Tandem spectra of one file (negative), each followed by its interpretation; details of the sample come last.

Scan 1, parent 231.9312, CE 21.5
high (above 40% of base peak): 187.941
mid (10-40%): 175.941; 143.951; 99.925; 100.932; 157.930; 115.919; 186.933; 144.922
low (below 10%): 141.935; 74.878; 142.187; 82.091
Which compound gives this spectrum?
Reads as inorganic or metal-containing ion. Estimated probability 0.80. Retention 247 s.

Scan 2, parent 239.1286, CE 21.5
high (above 40% of base peak): 195.138 [C12H19O2- loss of CO2]
mid (10-40%): 239.129 [C13H19O4- precursor]; 154.062; 223.027
Which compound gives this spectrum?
C13H19O4-; most likely C13H20O4 as [M-H]-. No structure assigned. This scan alone may not settle the call. Estimated probability 0.92. Retention 245 s.
Chance of each structure for C13H20O4 [M-H]-: CC(C)CC(=O)C1=C(O)C(CC(C)C)OC1=O: 0.06; CC(C)(C)C(=O)C1(O)OC(=O)C=C1C(C)(C)C (in silico): 0.06; none of these: 0.88

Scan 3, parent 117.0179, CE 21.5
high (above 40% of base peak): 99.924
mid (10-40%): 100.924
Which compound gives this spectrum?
Reads as inorganic or metal-containing ion. This scan alone may not settle the call. Estimated probability 0.78. The spectrum may be mixed. Retention 249 s.

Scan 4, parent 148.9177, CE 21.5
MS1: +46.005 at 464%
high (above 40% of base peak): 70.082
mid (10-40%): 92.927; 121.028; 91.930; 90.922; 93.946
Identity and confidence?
Reads as inorganic or metal-containing ion. Estimated probability 0.80. Retention 253 s.

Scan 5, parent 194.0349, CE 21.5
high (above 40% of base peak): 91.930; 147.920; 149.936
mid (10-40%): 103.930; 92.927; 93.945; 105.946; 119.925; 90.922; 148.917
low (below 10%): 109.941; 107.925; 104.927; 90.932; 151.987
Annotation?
Reads as inorganic or metal-containing ion. Estimated probability 0.80. The spectrum may be mixed. Retention 253 s.

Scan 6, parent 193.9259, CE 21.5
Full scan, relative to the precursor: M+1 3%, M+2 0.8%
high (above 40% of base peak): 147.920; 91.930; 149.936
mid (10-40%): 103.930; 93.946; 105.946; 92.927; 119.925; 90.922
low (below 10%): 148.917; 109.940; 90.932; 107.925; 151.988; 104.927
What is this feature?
Reads as inorganic or metal-containing ion. Estimated probability 0.80. Retention 252 s.

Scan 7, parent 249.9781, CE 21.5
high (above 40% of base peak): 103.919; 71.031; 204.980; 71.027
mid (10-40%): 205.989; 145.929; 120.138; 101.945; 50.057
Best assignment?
Reads as inorganic or metal-containing ion. This scan alone may not settle the call. Estimated probability 0.78. Retention 253 s.

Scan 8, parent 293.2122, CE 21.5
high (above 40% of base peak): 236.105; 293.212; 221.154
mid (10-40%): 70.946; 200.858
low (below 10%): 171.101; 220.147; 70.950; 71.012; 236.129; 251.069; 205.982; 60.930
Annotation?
Ion formula probably C18H29O3-. This ion alone may not settle the call. The spectrum may be mixed. Retention 250 s.

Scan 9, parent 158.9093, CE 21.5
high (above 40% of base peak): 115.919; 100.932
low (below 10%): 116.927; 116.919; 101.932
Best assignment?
Reads as inorganic or metal-containing ion. Estimated probability 0.80. The spectrum may be mixed. Retention 250 s.

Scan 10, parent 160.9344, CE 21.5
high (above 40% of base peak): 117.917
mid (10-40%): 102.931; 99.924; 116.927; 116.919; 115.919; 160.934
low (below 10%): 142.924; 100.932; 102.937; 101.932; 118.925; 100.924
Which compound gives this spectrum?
Reads as inorganic or metal-containing ion. Estimated probability 0.80. The spectrum may be mixed. Retention 253 s.

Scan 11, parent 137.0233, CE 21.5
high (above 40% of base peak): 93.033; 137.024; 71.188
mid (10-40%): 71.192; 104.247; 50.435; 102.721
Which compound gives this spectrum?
Reads as inorganic or metal-containing ion. This scan alone may not settle the call. Estimated probability 0.78. The spectrum may be mixed. Retention 253 s.

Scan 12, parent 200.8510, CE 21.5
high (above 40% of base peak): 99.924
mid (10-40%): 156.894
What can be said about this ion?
Reads as inorganic or metal-containing ion. This scan alone may not settle the call. Estimated probability 0.78. The spectrum may be mixed. Retention 248 s.

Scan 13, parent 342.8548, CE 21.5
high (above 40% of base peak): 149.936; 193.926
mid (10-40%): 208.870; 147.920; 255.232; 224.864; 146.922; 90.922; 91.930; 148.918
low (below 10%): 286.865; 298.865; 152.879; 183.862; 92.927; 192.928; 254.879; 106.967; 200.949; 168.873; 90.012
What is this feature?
Reads as inorganic or metal-containing ion. Estimated probability 0.80. Retention 250 s.

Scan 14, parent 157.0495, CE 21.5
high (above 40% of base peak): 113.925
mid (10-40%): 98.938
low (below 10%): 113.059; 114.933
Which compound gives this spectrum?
Reads as inorganic or metal-containing ion. Estimated probability 0.80. The spectrum may be mixed. Retention 252 s.

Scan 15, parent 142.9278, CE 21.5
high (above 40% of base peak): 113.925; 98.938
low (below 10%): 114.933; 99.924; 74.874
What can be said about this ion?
Reads as inorganic or metal-containing ion. Estimated probability 0.80. Retention 246 s.

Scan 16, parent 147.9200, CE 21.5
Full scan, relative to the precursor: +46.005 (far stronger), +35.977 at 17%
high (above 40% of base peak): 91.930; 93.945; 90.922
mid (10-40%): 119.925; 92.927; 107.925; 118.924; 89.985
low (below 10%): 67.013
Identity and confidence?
Reads as inorganic or metal-containing ion. Estimated probability 0.80. Retention 251 s.

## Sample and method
Sample origin: Solanum lycopersicum
Instrument: Thermo Q Exactive Plus Orbitrap
Study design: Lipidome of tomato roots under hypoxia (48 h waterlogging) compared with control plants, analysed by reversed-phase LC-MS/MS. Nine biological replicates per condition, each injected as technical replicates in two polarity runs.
Run details: material: roots; strain: Moneymaker; extract: isopropanol/chloroform/methanol lipid extraction; treatment: hypoxia (48 h waterlogging); method: C30 reversed phase, negative mode
Study: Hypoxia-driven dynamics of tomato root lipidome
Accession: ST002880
